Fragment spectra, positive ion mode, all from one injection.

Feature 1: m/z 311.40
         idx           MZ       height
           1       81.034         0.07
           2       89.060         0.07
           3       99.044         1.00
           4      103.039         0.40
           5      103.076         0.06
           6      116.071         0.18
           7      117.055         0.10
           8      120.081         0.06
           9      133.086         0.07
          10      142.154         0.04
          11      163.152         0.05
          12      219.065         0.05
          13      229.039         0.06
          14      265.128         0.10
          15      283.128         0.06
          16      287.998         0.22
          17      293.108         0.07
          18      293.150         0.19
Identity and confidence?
Low-mass fragments fit 103.076 C5H11O2+, 103.039 C4H7O3+, 99.044 C5H7O2+, 89.060 C4H9O2+, 81.034 C5H5O+. Formula: undetermined. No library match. tR 2.7 min.

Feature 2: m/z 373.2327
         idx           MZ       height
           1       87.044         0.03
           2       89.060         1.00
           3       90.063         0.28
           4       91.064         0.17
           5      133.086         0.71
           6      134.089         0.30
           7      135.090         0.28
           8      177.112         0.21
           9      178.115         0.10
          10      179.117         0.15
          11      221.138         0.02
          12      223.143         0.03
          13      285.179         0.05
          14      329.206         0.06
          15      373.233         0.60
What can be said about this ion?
Low-mass fragments fit 133.086 C6H13O3+, 89.060 C4H9O2+. Often a marker: 133.086 (polyethylene glycol unit), 89.060 (polyethylene glycol unit); isomers are possible. Formula: undetermined. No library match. tR 2.9 min.

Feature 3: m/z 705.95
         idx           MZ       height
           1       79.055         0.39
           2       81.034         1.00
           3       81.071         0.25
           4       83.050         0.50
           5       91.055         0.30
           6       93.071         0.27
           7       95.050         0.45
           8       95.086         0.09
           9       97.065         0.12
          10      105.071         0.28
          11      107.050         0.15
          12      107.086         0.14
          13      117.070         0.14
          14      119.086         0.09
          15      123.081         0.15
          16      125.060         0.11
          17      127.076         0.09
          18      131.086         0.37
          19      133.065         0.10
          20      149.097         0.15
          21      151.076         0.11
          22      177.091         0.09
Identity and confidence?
Low-mass fragments fit 151.076 C9H11O2+, 149.097 C10H13O+, 131.086 C10H11+, 125.060 C7H9O2+, 123.081 C8H11O+, 119.086 C9H11+, 117.070 C9H9+, 107.086 C8H11+, 107.050 C7H7O+, 105.071 C8H9+, 97.065 C6H9O+, 95.050 C6H7O+, 91.055 C7H7+, 83.050 C5H7O+, 81.034 C5H5O+. Often a marker: 91.055 (benzyl or tropylium); isomers are possible. Formula: undetermined. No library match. tR 3.4 min.

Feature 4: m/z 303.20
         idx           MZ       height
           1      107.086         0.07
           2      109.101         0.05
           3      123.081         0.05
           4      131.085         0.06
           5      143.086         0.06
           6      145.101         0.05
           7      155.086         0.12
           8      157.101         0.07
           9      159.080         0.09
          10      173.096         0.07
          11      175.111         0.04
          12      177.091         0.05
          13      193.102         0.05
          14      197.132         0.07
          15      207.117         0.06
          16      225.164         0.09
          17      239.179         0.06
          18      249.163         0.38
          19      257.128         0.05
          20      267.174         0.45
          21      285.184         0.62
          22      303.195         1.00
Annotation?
Low-mass fragments fit 109.101 C8H13+. Formula: undetermined. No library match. tR 3.6 min.

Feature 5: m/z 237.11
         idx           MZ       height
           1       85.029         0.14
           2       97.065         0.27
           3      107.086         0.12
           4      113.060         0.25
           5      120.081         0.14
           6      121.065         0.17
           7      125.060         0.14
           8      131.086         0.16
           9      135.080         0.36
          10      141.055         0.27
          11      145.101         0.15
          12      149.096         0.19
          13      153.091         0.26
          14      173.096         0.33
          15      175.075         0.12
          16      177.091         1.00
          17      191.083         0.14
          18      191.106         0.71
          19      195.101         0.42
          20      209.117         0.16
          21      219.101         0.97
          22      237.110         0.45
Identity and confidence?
Low-mass fragments fit 141.055 C7H9O3+, 125.060 C7H9O2+, 120.081 C8H10N+, 113.060 C6H9O2+, 107.086 C8H11+, 97.065 C6H9O+, 85.029 C4H5O2+. Formula: undetermined. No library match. tR 2.6 min.

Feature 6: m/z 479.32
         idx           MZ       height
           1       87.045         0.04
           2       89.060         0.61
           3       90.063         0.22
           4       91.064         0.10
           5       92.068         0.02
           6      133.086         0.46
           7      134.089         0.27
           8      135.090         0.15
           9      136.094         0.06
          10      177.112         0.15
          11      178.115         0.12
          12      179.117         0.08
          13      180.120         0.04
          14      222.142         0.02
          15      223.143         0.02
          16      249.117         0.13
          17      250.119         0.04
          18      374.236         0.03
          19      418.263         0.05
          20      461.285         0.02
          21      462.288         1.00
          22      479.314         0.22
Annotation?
Low-mass fragments fit 133.086 C6H13O3+, 89.060 C4H9O2+. Often a marker: 133.086 (polyethylene glycol unit), 89.060 (polyethylene glycol unit); isomers are possible. Formula: undetermined. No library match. tR 3.1 min.

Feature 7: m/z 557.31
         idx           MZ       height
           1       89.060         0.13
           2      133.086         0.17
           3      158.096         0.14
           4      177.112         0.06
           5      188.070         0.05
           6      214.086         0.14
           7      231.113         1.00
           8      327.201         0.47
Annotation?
Low-mass fragments fit 158.096 C11H12N+, 133.086 C6H13O3+, 89.060 C4H9O2+. Often a marker: 133.086 (polyethylene glycol unit); isomers are possible. Formula: undetermined. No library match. tR 2.7 min.

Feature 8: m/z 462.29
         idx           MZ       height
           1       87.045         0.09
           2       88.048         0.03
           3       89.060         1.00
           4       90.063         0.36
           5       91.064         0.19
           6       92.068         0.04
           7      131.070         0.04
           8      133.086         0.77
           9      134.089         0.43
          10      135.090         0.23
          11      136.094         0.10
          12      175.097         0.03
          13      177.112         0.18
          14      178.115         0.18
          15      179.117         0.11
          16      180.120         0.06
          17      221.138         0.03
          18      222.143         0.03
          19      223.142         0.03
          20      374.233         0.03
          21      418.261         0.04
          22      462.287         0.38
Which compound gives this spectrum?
Low-mass fragments fit 133.086 C6H13O3+, 89.060 C4H9O2+, 87.045 C4H7O2+. Often a marker: 133.086 (polyethylene glycol unit), 89.060 (polyethylene glycol unit); isomers are possible. Formula: undetermined. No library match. tR 3.2 min.

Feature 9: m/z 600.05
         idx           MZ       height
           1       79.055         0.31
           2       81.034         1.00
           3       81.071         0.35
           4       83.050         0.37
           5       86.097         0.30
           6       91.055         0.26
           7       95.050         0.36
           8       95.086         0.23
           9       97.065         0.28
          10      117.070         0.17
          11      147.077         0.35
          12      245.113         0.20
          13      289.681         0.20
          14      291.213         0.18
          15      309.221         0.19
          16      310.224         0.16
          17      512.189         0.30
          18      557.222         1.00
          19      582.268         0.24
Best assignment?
Low-mass fragments fit 147.077 C5H11N2O3+, 117.070 C9H9+, 97.065 C6H9O+, 95.086 C7H11+, 95.050 C6H7O+, 91.055 C7H7+, 86.097 C5H12N+, 81.071 C6H9+, 81.034 C5H5O+, 79.055 C6H7+. Often a marker: 91.055 (benzyl or tropylium), 86.097 (leucine or isoleucine immonium); isomers are possible. Formula: undetermined. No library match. tR 3.4 min.

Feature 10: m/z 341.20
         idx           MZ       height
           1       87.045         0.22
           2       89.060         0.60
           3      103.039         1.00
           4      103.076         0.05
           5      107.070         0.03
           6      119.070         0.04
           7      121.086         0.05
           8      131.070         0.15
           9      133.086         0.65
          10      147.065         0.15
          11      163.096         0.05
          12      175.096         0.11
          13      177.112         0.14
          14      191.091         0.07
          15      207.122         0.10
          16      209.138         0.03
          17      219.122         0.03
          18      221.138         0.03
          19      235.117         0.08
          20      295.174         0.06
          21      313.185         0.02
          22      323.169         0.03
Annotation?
Low-mass fragments fit 133.086 C6H13O3+, 131.070 C6H11O3+, 103.039 C4H7O3+, 89.060 C4H9O2+, 87.045 C4H7O2+. Often a marker: 133.086 (polyethylene glycol unit), 89.060 (polyethylene glycol unit); isomers are possible. Formula: undetermined. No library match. tR 2.8 min.

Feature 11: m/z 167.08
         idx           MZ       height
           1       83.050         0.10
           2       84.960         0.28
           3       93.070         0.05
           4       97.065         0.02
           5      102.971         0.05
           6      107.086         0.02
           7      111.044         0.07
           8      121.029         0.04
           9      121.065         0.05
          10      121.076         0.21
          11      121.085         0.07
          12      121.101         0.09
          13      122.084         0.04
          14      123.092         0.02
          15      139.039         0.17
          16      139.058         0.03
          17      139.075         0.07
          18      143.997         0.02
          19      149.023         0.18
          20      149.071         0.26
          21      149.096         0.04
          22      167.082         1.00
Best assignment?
Low-mass fragments fit 123.092 C7H11N2+, 121.076 C7H9N2+, 121.065 C8H9O+, 111.044 C6H7O2+, 97.065 C6H9O+, 93.070 C7H9+, 83.050 C5H7O+. Formula: undetermined. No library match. tR 2.4 min.

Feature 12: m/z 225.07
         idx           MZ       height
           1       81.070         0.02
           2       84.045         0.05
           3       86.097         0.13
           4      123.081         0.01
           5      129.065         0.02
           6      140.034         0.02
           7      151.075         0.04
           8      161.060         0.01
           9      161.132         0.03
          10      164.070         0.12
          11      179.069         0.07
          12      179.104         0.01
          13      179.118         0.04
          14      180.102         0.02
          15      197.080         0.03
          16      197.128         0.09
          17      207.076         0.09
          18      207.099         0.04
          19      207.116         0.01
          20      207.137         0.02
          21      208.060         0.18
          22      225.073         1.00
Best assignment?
Low-mass fragments fit 123.081 C8H11O+, 84.045 C4H6NO+, 81.070 C6H9+. Often a marker: 84.045 (glutamate or glutamine fragment); isomers are possible. Formula: undetermined. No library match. tR 2.6 min.

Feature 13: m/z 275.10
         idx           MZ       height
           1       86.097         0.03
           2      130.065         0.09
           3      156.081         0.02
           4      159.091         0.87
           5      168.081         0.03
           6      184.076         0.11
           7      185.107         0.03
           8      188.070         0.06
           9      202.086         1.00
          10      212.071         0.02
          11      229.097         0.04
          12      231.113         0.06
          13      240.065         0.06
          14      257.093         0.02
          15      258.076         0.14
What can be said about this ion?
Low-mass fragments fit 159.091 C10H11N2+, 130.065 C9H8N+. Often a marker: 159.091 (tryptophan immonium); isomers are possible. Formula: undetermined. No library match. tR 2.6 min.

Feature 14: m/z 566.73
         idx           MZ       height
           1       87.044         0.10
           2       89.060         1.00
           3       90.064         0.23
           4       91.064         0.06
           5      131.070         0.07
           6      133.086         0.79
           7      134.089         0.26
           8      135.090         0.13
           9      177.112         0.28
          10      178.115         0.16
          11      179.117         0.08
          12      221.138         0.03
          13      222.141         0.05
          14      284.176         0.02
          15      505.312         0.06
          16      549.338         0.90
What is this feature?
Low-mass fragments fit 133.086 C6H13O3+, 131.070 C6H11O3+, 89.060 C4H9O2+, 87.044 C4H7O2+. Often a marker: 133.086 (polyethylene glycol unit), 89.060 (polyethylene glycol unit); isomers are possible. Formula: undetermined. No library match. tR 3.4 min.

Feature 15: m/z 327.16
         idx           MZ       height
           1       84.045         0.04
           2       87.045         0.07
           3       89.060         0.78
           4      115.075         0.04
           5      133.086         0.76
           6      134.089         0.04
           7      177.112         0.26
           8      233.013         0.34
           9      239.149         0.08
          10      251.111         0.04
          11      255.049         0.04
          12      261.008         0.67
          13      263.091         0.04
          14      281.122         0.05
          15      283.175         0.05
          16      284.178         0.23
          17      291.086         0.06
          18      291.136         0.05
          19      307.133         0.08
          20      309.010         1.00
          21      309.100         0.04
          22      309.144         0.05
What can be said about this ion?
Low-mass fragments fit 133.086 C6H13O3+, 89.060 C4H9O2+, 87.045 C4H7O2+. Often a marker: 133.086 (polyethylene glycol unit), 89.060 (polyethylene glycol unit); isomers are possible. Formula: undetermined. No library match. tR 2.5 min.

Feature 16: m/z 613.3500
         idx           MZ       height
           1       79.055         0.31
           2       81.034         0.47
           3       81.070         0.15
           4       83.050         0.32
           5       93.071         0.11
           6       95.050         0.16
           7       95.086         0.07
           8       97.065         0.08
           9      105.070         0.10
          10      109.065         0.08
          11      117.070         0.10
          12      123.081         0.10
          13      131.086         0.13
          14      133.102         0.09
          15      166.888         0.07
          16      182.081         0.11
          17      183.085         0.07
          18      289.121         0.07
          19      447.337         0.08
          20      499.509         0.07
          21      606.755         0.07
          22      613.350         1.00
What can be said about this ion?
Low-mass fragments fit 133.102 C10H13+, 131.086 C10H11+, 123.081 C8H11O+, 117.070 C9H9+, 109.065 C7H9O+, 105.070 C8H9+, 97.065 C6H9O+, 95.086 C7H11+, 95.050 C6H7O+, 83.050 C5H7O+, 81.070 C6H9+, 81.034 C5H5O+, 79.055 C6H7+. Formula: undetermined. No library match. tR 3.3 min.

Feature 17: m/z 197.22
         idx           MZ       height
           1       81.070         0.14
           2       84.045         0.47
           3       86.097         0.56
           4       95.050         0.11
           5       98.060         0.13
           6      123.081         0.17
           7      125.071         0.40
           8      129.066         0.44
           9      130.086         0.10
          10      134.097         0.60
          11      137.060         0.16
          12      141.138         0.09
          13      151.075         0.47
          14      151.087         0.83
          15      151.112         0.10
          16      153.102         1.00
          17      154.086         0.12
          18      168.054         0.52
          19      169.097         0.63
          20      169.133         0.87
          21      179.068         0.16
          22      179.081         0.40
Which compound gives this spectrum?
Formula: undetermined. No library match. tR 2.5 min.

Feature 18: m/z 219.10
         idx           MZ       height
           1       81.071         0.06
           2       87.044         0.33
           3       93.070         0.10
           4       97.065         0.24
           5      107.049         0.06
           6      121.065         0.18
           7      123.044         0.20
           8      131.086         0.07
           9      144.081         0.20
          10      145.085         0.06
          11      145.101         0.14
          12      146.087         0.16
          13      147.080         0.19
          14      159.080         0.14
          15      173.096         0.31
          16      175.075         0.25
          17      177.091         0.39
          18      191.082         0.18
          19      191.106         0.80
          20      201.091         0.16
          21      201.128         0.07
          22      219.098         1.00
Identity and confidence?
Low-mass fragments fit 145.101 C11H13+, 144.081 C10H10N+, 131.086 C10H11+, 123.044 C7H7O2+, 121.065 C8H9O+, 107.049 C7H7O+, 97.065 C6H9O+, 93.070 C7H9+, 87.044 C4H7O2+, 81.071 C6H9+. Formula: undetermined. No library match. tR 2.6 min.

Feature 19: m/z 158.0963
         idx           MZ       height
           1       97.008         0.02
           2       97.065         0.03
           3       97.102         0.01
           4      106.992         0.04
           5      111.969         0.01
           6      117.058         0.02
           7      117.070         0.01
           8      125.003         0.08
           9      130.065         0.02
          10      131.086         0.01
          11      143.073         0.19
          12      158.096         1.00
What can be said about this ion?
Low-mass fragments fit 131.086 C10H11+, 130.065 C9H8N+. Formula: undetermined. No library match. tR 2.7 min.

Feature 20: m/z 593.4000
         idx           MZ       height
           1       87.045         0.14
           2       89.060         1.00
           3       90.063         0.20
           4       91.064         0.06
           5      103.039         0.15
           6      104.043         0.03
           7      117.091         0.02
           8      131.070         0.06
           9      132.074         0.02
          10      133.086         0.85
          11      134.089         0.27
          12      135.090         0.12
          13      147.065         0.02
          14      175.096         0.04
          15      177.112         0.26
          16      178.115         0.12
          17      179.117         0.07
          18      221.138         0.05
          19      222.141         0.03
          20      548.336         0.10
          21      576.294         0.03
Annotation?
Low-mass fragments fit 133.086 C6H13O3+, 131.070 C6H11O3+, 103.039 C4H7O3+, 89.060 C4H9O2+, 87.045 C4H7O2+. Often a marker: 133.086 (polyethylene glycol unit), 89.060 (polyethylene glycol unit); isomers are possible. Formula: undetermined. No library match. tR 3.4 min.

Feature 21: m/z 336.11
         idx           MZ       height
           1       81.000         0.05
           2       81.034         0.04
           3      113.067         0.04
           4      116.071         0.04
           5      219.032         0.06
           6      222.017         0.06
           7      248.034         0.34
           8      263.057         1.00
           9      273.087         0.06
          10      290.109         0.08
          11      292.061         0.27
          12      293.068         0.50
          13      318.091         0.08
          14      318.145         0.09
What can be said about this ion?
Formula: undetermined. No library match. tR 2.5 min.

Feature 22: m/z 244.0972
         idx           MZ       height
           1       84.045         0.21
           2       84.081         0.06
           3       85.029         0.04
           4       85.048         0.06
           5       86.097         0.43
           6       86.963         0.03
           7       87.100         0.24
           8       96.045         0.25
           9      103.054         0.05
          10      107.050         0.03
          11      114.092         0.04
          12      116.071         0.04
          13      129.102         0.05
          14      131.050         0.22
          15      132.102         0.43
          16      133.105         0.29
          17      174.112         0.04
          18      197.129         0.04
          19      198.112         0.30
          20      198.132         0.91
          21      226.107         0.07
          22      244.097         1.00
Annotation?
Low-mass fragments fit 129.102 C6H13N2O+, 103.054 C8H7+, 96.045 C5H6NO+, 86.097 C5H12N+, 84.045 C4H6NO+. Often a marker: 86.097 (leucine or isoleucine immonium), 84.045 (glutamate or glutamine fragment); isomers are possible. Formula: undetermined. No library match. tR 2.9 min.

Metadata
Source: Homo sapiens
Acquired on: Q Exactive
Study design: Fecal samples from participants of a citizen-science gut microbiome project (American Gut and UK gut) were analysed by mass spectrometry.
Material: feces
Method: Q Exactive
Project: AMG SeedGrant
Repository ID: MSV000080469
